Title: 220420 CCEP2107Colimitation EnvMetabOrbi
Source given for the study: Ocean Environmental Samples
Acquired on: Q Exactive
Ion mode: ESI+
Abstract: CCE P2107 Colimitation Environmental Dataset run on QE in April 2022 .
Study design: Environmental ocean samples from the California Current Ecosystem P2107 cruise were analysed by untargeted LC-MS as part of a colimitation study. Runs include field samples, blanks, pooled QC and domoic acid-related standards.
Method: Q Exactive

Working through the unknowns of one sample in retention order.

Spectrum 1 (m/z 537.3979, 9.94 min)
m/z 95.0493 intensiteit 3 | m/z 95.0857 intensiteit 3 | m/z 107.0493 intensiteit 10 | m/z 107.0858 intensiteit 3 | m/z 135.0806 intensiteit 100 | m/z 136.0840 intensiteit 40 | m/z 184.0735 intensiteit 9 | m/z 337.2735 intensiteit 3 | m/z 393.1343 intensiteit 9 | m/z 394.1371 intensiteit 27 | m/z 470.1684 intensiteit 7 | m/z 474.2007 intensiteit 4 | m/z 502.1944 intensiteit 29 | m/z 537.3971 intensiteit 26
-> Best ion formula, uncertain: C31H54NO6+. The selected precursor is its M+1 isotope peak.

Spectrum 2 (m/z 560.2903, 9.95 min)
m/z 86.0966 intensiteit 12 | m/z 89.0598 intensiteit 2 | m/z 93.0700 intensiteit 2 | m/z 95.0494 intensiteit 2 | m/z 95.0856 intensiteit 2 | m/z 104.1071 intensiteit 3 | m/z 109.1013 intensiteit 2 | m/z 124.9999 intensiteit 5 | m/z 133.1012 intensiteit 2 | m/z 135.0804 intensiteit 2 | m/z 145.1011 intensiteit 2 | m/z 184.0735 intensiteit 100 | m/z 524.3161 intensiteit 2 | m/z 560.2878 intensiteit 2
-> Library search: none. Tentative formulas, best first: C27H48NO7P2+, score 0.41. Low-mass fragments fit 86.0966 C5H12N+.

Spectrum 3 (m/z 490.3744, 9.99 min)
m/z 81.0701 intensiteit 6 "C6H9+" | m/z 93.0700 intensiteit 6 "C7H9+" | m/z 95.0857 intensiteit 7 "C7H11+" | m/z 104.1071 intensiteit 85 "C5H14NO+" | m/z 107.0857 intensiteit 9 "C8H11+" | m/z 109.0649 intensiteit 6 "C7H9O+" | m/z 109.1013 intensiteit 6 "C8H13+" | m/z 119.0856 intensiteit 7 "C9H11+" | m/z 121.1014 intensiteit 7 "C9H13+" | m/z 132.1020 intensiteit 19 "C6H14NO2+" | m/z 133.1013 intensiteit 8 "C10H13+" | m/z 135.0804 intensiteit 7 "C9H11O+" | m/z 149.0959 intensiteit 5 "C10H13O+" | m/z 490.3743 intensiteit 100 "C26H52NO7+ precursor"
-> [M+H]+ of C26H51NO7; a weak lead is LDGCC 16:0, CCCCCCCCCCCCCCCC(=O)OCC(O)COC(OCC[N+](C)(C)C)C(=O)[O-] or something close to it.
Possible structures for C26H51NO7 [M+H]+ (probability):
LDGCC 16:0, CCCCCCCCCCCCCCCC(=O)OCC(O)COC(OCC[N+](C)(C)C)C(=O)[O-]: 67%
something else: 33%

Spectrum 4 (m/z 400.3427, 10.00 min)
m/z 85.0286 intensiteit 100 "C4H5O2+" | m/z 95.0856 intensiteit 12 "C7H11+" | m/z 107.0856 intensiteit 13 "C8H11+" | m/z 109.1014 intensiteit 10 "C8H13+" | m/z 119.0857 intensiteit 8 "C9H11+" | m/z 121.1013 intensiteit 14 "C9H13+" | m/z 133.1014 intensiteit 9 "C10H13+" | m/z 145.1012 intensiteit 9 "C11H13+" | m/z 149.0963 intensiteit 9 "C10H13O+" | m/z 226.1806 intensiteit 15 "C13H24NO2+ loss of C10H22O2" | m/z 283.2635 intensiteit 9 "C18H35O2+ loss of C5H11NO2" | m/z 297.2985 intensiteit 19 | m/z 299.1600 intensiteit 9 | m/z 400.3425 intensiteit 69 "C23H46NO4+ precursor"
-> Best ion formula, uncertain: C23H46NO4+. Likely class: Fatty Acyls.

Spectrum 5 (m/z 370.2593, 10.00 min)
m/z 88.0758 intensiteit 6 | m/z 121.1013 intensiteit 4 "C9H13+" | m/z 187.1121 intensiteit 5 "C13H15O+ loss of C7H21NO4" | m/z 201.1277 intensiteit 5 "C14H17O+ loss of C6H19NO4" | m/z 209.1174 intensiteit 62 "C12H17O3+ loss of C8H19NO2" | m/z 219.1382 intensiteit 4 | m/z 229.1227 intensiteit 6 | m/z 237.1124 intensiteit 100 | m/z 261.1487 intensiteit 9 | m/z 269.1387 intensiteit 43 "C14H21O5+ loss of C6H15N" | m/z 289.1444 intensiteit 7 | m/z 293.1754 intensiteit 28 "C17H25O4+ loss of C3H11NO" | m/z 321.1696 intensiteit 7 | m/z 325.2014 intensiteit 49 "C18H29O5+ loss of C2H7N"
-> Best ion formula, uncertain: C20H36NO5+.

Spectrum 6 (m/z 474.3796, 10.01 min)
m/z 81.0701 intensiteit 13 "C6H9+" | m/z 93.0699 intensiteit 9 "C7H9+" | m/z 95.0855 intensiteit 12 "C7H11+" | m/z 107.0857 intensiteit 16 "C8H11+" | m/z 109.0650 intensiteit 9 "C7H9O+" | m/z 109.1013 intensiteit 11 "C8H13+" | m/z 119.0857 intensiteit 12 "C9H11+" | m/z 121.1014 intensiteit 11 "C9H13+" | m/z 123.0808 intensiteit 9 "C8H11O+" | m/z 133.1013 intensiteit 11 "C10H13+" | m/z 157.1014 intensiteit 9 "C12H13+" | m/z 285.2426 intensiteit 25 "C17H33O3+ loss of C9H19NO3" | m/z 459.1259 intensiteit 13 | m/z 474.3793 intensiteit 100 "C26H52NO6+ precursor"
-> Best ion formula, uncertain: C26H52NO6+. A better scan would help confirm this.

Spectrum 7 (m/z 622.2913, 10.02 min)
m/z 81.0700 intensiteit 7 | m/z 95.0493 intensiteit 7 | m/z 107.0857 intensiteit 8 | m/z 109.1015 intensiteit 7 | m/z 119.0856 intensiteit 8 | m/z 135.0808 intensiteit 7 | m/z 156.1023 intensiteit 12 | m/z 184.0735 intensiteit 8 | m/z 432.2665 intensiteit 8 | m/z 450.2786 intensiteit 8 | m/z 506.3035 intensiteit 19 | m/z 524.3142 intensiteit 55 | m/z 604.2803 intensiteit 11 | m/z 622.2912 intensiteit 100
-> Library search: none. Tentative formulas, best first: C33H46NNaO7P+, score 0.18. Losses from the precursor: H2O to 604.2803, H3PO4 to 524.3142. Low-mass fragments fit 156.1023 C8H14NO2+, 135.0808 C9H11O+, 119.0856 C9H11+, 109.1015 C8H13+, 107.0857 C8H11+, 95.0493 C6H7O+, 81.0700 C6H9+.

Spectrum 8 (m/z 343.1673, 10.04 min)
m/z 95.0855 intensiteit 48 "C7H11+" | m/z 107.0856 intensiteit 71 "C8H11+" | m/z 109.1014 intensiteit 47 "C8H13+" | m/z 115.0867 intensiteit 77 | m/z 119.0857 intensiteit 52 "C9H11+" | m/z 159.1170 intensiteit 44 "C12H15+ loss of C6H13ClO4" | m/z 183.1170 intensiteit 48 "C14H15+ loss of C4H13ClO4" | m/z 223.1485 intensiteit 56 "C17H19+ loss of CH9ClO4" | m/z 254.2483 intensiteit 46 | m/z 265.1589 intensiteit 55 | m/z 269.1540 intensiteit 53 | m/z 283.1335 intensiteit 49 | m/z 283.1695 intensiteit 97 | m/z 311.1650 intensiteit 100
-> Best ion formula, uncertain: C18H28ClO4+. Another ion of the same compound would help confirm this.

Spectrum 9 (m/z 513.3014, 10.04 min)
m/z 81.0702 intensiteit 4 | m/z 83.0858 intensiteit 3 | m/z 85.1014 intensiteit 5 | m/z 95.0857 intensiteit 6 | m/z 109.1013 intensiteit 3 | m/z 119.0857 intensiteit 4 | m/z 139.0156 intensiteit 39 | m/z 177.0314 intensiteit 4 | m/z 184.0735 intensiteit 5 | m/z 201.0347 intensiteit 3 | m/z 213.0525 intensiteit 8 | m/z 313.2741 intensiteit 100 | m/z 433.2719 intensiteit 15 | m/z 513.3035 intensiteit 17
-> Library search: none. Tentative formulas, best first: C29H46NaO4S+, score 0.09. Low-mass fragments fit 95.0857 C7H11+.

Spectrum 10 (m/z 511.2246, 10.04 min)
m/z 83.0494 intensiteit 16 "C5H7O+" | m/z 91.0543 intensiteit 21 "C7H7+" | m/z 101.0598 intensiteit 6 "C5H9O2+" | m/z 119.0857 intensiteit 100 "C9H11+" | m/z 175.0157 intensiteit 8 "C6H8O4P+" | m/z 187.0157 intensiteit 2 | m/z 215.0470 intensiteit 25 "C9H12O4P+" | m/z 275.0681 intensiteit 6 "C11H16O6P+" | m/z 293.0940 intensiteit 3 | m/z 315.0994 intensiteit 4 "C14H20O6P+ loss of C15H16" | m/z 333.1253 intensiteit 7 "C18H22O4P+ loss of C11H14O2" | m/z 393.1466 intensiteit 50 "C20H26O6P+ loss of C9H10" | m/z 433.1779 intensiteit 15 "C23H30O6P+ loss of C6H6" | m/z 511.2240 intensiteit 28 "C29H36O6P+ precursor"
-> Best ion formula, uncertain: C29H36O6P+.
Possible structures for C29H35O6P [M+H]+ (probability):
CC(C)(c1ccccc1)c1ccc(OP2(=O)OCC(CO)(CO)CO2)c(C(C)(C)c2ccccc2)c1 (in silico): 10%
something else: 90%

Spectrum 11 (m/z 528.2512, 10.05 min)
m/z 83.0494 intensiteit 19 "C5H7O+" | m/z 91.0544 intensiteit 20 "C7H7+" | m/z 95.0858 intensiteit 5 "C7H11+" | m/z 101.0599 intensiteit 8 "C5H9O2+" | m/z 119.0857 intensiteit 100 "C9H11+" | m/z 135.0806 intensiteit 5 "C9H11O+" | m/z 175.0158 intensiteit 7 "C6H8O4P+" | m/z 215.0470 intensiteit 23 "C9H12O4P+" | m/z 275.0684 intensiteit 8 "C11H16O6P+" | m/z 315.1000 intensiteit 6 "C14H20O6P+" | m/z 333.1248 intensiteit 9 "C18H22O4P+ loss of C11H17NO2" | m/z 393.1466 intensiteit 72 "C20H26O6P+ loss of C9H13N" | m/z 433.1776 intensiteit 21 "C23H30O6P+ loss of C6H9N" | m/z 511.2244 intensiteit 96 "C29H36O6P+ loss of NH3"
-> Best ion formula, uncertain: C29H39NO6P+.

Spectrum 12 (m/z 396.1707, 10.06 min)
m/z 89.0598 intensiteit 39 | m/z 93.0699 intensiteit 34 "C7H9+" | m/z 95.0855 intensiteit 41 "C7H11+" | m/z 107.0856 intensiteit 46 "C8H11+" | m/z 121.1014 intensiteit 45 "C9H13+" | m/z 133.0860 intensiteit 34 | m/z 255.1387 intensiteit 38 "C14H22ClNO+•" | m/z 269.1546 intensiteit 45 "C15H24ClNO+•" | m/z 287.1654 intensiteit 75 | m/z 301.1809 intensiteit 41 | m/z 315.1604 intensiteit 62 "C16H26ClNO3+•" | m/z 319.1918 intensiteit 53 | m/z 329.1757 intensiteit 43 "C17H28ClNO3+•" | m/z 347.1866 intensiteit 100
-> Best ion formula, uncertain: C18H32Cl2NO4+. A better scan would help confirm this.

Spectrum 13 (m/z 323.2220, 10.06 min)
m/z 81.0701 intensiteit 10 "C6H9+" | m/z 95.0857 intensiteit 10 "C7H11+" | m/z 107.0857 intensiteit 12 "C8H11+" | m/z 109.1013 intensiteit 13 "C8H13+" | m/z 121.1013 intensiteit 15 "C9H13+" | m/z 137.0963 intensiteit 12 "C9H13O+ loss of C10H18O3" | m/z 149.0963 intensiteit 29 "C10H13O+ loss of C9H18O3" | m/z 163.1117 intensiteit 10 "C11H15O+ loss of C8H16O3" | m/z 181.1224 intensiteit 10 "C11H17O2+ loss of C8H14O2" | m/z 191.1434 intensiteit 10 "C13H19O+ loss of C6H12O3" | m/z 263.1649 intensiteit 23 "C16H23O3+ loss of C3H8O" | m/z 291.1599 intensiteit 34 | m/z 291.1958 intensiteit 100 "C18H27O3+ loss of CH4O" | m/z 323.2251 intensiteit 12 "C19H31O4+ precursor"
-> Tentatively the lipid FA 18:4;O2 methyl ester (C19H30O4, [M+H]+).

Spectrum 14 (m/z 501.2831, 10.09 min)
m/z 81.0701 intensiteit 3 | m/z 95.0857 intensiteit 3 | m/z 98.9842 intensiteit 7 "H4O4P+" | m/z 107.0857 intensiteit 3 | m/z 109.1013 intensiteit 3 | m/z 117.0548 intensiteit 100 "C5H9O3+" | m/z 119.0859 intensiteit 3 | m/z 155.0106 intensiteit 12 "C3H8O5P+" | m/z 173.0213 intensiteit 5 "C3H10O6P+" | m/z 184.0735 intensiteit 3 | m/z 197.0211 intensiteit 5 "C5H10O6P+" | m/z 253.0475 intensiteit 7 "C8H14O7P+" | m/z 311.2586 intensiteit 5 "C19H35O3+ loss of C3H11O7P" | m/z 329.2692 intensiteit 24 "C19H37O4+ loss of C3H9O6P"
-> Tentatively the lipid LPG 16:0;O (C22H45O10P, [M+H]+).

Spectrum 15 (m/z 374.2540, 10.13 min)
m/z 95.0856 intensiteit 10 "C7H11+" | m/z 99.0442 intensiteit 6 "C5H7O2+" | m/z 121.1013 intensiteit 7 "C9H13+" | m/z 139.1119 intensiteit 7 "C9H15O+" | m/z 141.0911 intensiteit 100 "C8H13O2+" | m/z 215.1434 intensiteit 16 | m/z 217.1436 intensiteit 5 "C11H21O4+ loss of C8H15NO2" | m/z 233.1540 intensiteit 18 | m/z 237.1484 intensiteit 22 | m/z 243.1383 intensiteit 13 "C16H19O2+ loss of C3H17NO4" | m/z 261.1488 intensiteit 27 "C16H21O3+ loss of C3H15NO3" | m/z 265.1804 intensiteit 19 "C16H25O3+ loss of C3H11NO3" | m/z 275.1648 intensiteit 8 "C17H23O3+ loss of C2H13NO3" | m/z 293.1750 intensiteit 57 "C17H25O4+ loss of C2H11NO2"
-> Ion C19H36NO6+, likely [M+NH4]+ of C19H32O6; structure open.

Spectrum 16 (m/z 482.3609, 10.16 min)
m/z 86.0966 intensiteit 10 "C5H12N+" | m/z 104.1071 intensiteit 100 "C5H14NO+" | m/z 124.9999 intensiteit 6 "C2H6O4P+" | m/z 184.0735 intensiteit 15 "C5H15NO4P+" | m/z 482.3612 intensiteit 22 "C24H53NO6P+ precursor"
-> Likely the lipid LPC O-16:0 (C24H52NO6P, [M+H]+).

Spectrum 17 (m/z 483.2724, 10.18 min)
m/z 81.0701 intensiteit 4 | m/z 86.0966 intensiteit 4 | m/z 98.9843 intensiteit 16 "H4O4P+" | m/z 104.1071 intensiteit 39 | m/z 105.1104 intensiteit 9 | m/z 107.0857 intensiteit 4 | m/z 117.0547 intensiteit 73 "C5H9O3+" | m/z 121.1013 intensiteit 4 | m/z 136.9999 intensiteit 5 "C3H6O4P+" | m/z 155.0106 intensiteit 100 "C3H8O5P+" | m/z 184.0735 intensiteit 5 | m/z 197.0212 intensiteit 27 "C5H10O6P+" | m/z 253.0475 intensiteit 32 "C8H14O7P+" | m/z 311.2584 intensiteit 23 "C19H35O3+ loss of C3H9O6P"
-> Likely the lipid LPG 16:1 (C22H43O9P, [M+H]+).

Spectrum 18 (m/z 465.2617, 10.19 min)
m/z 81.0702 intensiteit 10 "C6H9+" | m/z 83.0858 intensiteit 12 "C6H11+" | m/z 95.0857 intensiteit 11 "C7H11+" | m/z 97.1013 intensiteit 8 "C7H13+" | m/z 98.9843 intensiteit 9 "H4O4P+" | m/z 107.0856 intensiteit 9 "C8H11+" | m/z 109.1013 intensiteit 9 "C8H13+" | m/z 117.0548 intensiteit 10 "C5H9O3+" | m/z 119.0857 intensiteit 8 "C9H11+" | m/z 121.1012 intensiteit 11 "C9H13+" | m/z 155.0105 intensiteit 24 "C3H8O5P+" | m/z 237.2214 intensiteit 10 "C16H29O+" | m/z 253.0477 intensiteit 15 "C8H14O7P+" | m/z 311.2584 intensiteit 100 "C19H35O3+ loss of C3H7O5P"
-> Best ion formula, uncertain: C22H42O8P+.

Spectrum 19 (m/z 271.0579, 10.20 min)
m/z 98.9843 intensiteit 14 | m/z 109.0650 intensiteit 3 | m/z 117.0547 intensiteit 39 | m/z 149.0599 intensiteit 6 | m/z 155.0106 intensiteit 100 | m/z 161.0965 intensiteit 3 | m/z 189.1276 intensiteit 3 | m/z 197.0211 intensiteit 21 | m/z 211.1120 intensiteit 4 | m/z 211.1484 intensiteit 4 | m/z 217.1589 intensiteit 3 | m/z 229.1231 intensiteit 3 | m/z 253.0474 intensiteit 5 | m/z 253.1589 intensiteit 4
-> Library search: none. Tentative formulas, best first: C8H16O8P+, score 0.86; C13H12NaO5+, score 0.12. The first would be C8H15O8P as [M+H]+. Under C8H16O8P+: fragment formulas: 253.0474 C8H14O7P+, 197.0211 C5H10O6P+, 155.0106 C3H8O5P+, 117.0547 C5H9O3+, 98.9843 H4O4P+.

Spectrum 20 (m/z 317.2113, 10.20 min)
m/z 88.0759 intensiteit 53 | m/z 106.0864 intensiteit 100 | m/z 119.0857 intensiteit 27 "C9H11+ loss of C11H18O3" | m/z 145.1013 intensiteit 33 "C11H13+ loss of C9H16O3" | m/z 159.1171 intensiteit 26 "C12H15+ loss of C8H14O3" | m/z 197.1326 intensiteit 30 "C15H17+ loss of C5H12O3" | m/z 211.0965 intensiteit 42 | m/z 212.1001 intensiteit 73 | m/z 243.1382 intensiteit 39 "C16H19O2+ loss of C4H10O" | m/z 257.1537 intensiteit 54 "C17H21O2+ loss of C3H8O" | m/z 285.1479 intensiteit 67 | m/z 285.1848 intensiteit 28 "C19H25O2+ loss of CH4O" | m/z 299.2009 intensiteit 32 "C20H27O2+ loss of H2O" | m/z 317.2113 intensiteit 82 "C20H29O3+ precursor"
-> Ion formula C20H29O3+; adduct and structure open.

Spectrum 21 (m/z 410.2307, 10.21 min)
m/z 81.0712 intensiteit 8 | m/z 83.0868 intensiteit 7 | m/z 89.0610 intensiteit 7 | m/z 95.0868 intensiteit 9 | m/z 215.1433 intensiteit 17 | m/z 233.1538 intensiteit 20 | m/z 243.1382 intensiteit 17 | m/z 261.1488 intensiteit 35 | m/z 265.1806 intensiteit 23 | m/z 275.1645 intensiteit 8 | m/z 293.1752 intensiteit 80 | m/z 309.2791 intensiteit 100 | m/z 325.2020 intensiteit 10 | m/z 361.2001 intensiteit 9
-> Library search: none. No formula scored well.

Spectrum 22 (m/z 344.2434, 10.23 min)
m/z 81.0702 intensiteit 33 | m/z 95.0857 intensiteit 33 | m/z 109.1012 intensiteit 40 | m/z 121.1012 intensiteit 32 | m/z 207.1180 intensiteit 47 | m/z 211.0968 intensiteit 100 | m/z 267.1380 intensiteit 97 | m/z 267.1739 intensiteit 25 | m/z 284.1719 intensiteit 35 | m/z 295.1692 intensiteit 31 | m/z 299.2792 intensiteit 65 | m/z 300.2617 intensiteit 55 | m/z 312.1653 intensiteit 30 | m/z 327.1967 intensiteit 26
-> Ion formula C18H34NO5+; adduct and structure open. Another ion of the same compound would help confirm this.

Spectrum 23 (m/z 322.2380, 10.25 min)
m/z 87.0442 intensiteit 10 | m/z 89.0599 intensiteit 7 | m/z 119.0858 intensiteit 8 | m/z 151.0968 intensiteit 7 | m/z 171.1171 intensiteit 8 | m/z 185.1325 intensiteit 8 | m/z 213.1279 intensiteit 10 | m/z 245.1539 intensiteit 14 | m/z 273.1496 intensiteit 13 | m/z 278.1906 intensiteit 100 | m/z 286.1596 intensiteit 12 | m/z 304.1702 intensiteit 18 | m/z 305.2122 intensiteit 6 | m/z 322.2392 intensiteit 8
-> Ion C19H32NO3+, likely [M+NH4]+ of C19H28O3; structure open. Some main peaks are unassigned, so the spectrum may be mixed.

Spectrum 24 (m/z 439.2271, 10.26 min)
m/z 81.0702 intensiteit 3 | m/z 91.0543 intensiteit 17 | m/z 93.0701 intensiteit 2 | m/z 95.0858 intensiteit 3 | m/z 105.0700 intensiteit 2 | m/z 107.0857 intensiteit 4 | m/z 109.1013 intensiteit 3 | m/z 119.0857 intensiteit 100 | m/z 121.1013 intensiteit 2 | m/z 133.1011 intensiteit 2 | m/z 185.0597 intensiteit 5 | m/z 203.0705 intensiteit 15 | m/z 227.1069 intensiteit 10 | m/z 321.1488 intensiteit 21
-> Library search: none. Tentative formulas, best first: C30H31O3+, score 0.87. Under C30H31O3+: fragment formulas: 321.1488 C21H21O3+, 227.1069 C15H15O2+, 203.0705 C12H11O3+, 185.0597 C12H9O2+, 119.0857 C9H11+, 107.0857 C8H11+, 91.0543 C7H7+.

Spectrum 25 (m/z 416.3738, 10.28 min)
m/z 81.0702 intensiteit 4 "C6H9+" | m/z 88.0759 intensiteit 7 "C4H10NO+" | m/z 93.0700 intensiteit 4 "C7H9+" | m/z 95.0857 intensiteit 5 "C7H11+" | m/z 107.0857 intensiteit 5 "C8H11+" | m/z 109.1014 intensiteit 4 "C8H13+" | m/z 114.0915 intensiteit 10 "C6H12NO+" | m/z 121.1015 intensiteit 4 | m/z 132.1021 intensiteit 100 "C6H14NO2+" | m/z 155.1068 intensiteit 6 "C9H15O2+" | m/z 169.1226 intensiteit 6 "C10H17O2+" | m/z 311.2948 intensiteit 69 "C20H39O2+ loss of C4H11NO2" | m/z 367.1939 intensiteit 4 | m/z 416.3738 intensiteit 70 "C24H50NO4+ precursor"
-> [M+H]+ of C24H49NO4; a weak lead is CCCCCCCCCCCCCCCCCC(=O)OCCN(CCO)CCO or something close to it. Likely class: Fatty Acyls.
Possible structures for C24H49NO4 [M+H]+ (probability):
CCCCCCCCCCCCCCCCCC(=O)OCCN(CCO)CCO: 61%
something else: 39%

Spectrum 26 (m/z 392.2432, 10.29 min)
m/z 107.0856 intensiteit 26 "C8H11+" | m/z 133.1013 intensiteit 49 "C10H13+" | m/z 149.0235 intensiteit 100 "C8H5O3+" | m/z 150.0269 intensiteit 48 | m/z 163.1120 intensiteit 25 "C11H15O+" | m/z 199.1484 intensiteit 24 "C15H19+ loss of C7H15NO5" | m/z 237.1281 intensiteit 22 | m/z 279.1385 intensiteit 47 "C19H19O2+ loss of C3H15NO3" | m/z 283.1695 intensiteit 26 "C19H23O2+ loss of C3H11NO3" | m/z 297.1852 intensiteit 32 "C20H25O2+ loss of C2H9NO3" | m/z 311.1664 intensiteit 35 | m/z 315.1956 intensiteit 34 "C20H27O3+ loss of C2H7NO2" | m/z 343.1912 intensiteit 91 "C21H27O4+ loss of CH7NO" | m/z 375.2172 intensiteit 19 "C22H31O5+ loss of NH3"
-> Ion C22H34NO5+, likely [M+NH4]+ of C22H30O5; structure open.

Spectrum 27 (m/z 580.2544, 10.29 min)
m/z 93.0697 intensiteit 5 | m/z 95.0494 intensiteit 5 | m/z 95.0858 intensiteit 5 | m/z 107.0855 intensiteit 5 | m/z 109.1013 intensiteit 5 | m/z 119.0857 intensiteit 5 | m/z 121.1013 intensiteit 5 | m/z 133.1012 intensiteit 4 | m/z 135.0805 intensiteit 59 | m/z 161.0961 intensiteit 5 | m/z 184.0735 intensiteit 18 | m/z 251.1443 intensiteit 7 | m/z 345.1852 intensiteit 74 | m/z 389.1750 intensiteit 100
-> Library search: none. Tentative formulas, best first: C32H38NO9+, score 0.74. Under C32H38NO9+: fragments: 389.1750 C25H25O4+, 345.1852 C24H25O2+, 161.0961 C11H13O+, 135.0805 C9H11O+, 133.1012 C10H13+, 121.1013 C9H13+, 119.0857 C9H11+, 109.1013 C8H13+, 107.0855 C8H11+, 95.0858 C7H11+, 95.0494 C6H7O+, 93.0697 C7H9+.

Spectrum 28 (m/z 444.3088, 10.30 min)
m/z 83.0857 intensiteit 18 "C6H11+" | m/z 89.0599 intensiteit 1 | m/z 98.9842 intensiteit 10 "H4O4P+" | m/z 101.0962 intensiteit 22 "C6H13O+" | m/z 107.0855 intensiteit 1 | m/z 121.1012 intensiteit 1 | m/z 124.9998 intensiteit 4 | m/z 143.0105 intensiteit 13 "C2H8O5P+" | m/z 199.0731 intensiteit 100 "C6H16O5P+" | m/z 222.0397 intensiteit 1 | m/z 225.0888 intensiteit 3 | m/z 243.0993 intensiteit 3 | m/z 299.1621 intensiteit 80 "C12H28O6P+ loss of C8H19NO" | m/z 399.2510 intensiteit 46 "C18H40O7P+ loss of C2H7N"
-> Ion C20H47NO7P+, likely [M+NH4]+ of C20H43O7P; structure open.
Possible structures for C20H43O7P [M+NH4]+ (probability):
CCCCCCOCCOP(=O)(OCCOCCCC)OCCOCCCC (in silico): 10%
something else: 90%

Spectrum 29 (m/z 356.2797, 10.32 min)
m/z 81.0700 intensiteit 30 "C6H9+" | m/z 89.0598 intensiteit 38 | m/z 95.0857 intensiteit 46 "C7H11+" | m/z 107.0858 intensiteit 25 "C8H11+" | m/z 109.1013 intensiteit 35 "C8H13+" | m/z 121.0649 intensiteit 61 "C8H9O+" | m/z 121.1014 intensiteit 29 "C9H13+" | m/z 133.1009 intensiteit 26 "C10H13+" | m/z 165.0912 intensiteit 49 "C10H13O2+ loss of C10H25NO2" | m/z 219.1377 intensiteit 33 | m/z 227.1277 intensiteit 100 "C12H19O4+ loss of C8H19N" | m/z 275.1646 intensiteit 39 | m/z 296.2027 intensiteit 25 | m/z 307.1962 intensiteit 30
-> Best ion formula, uncertain: C20H38NO4+.
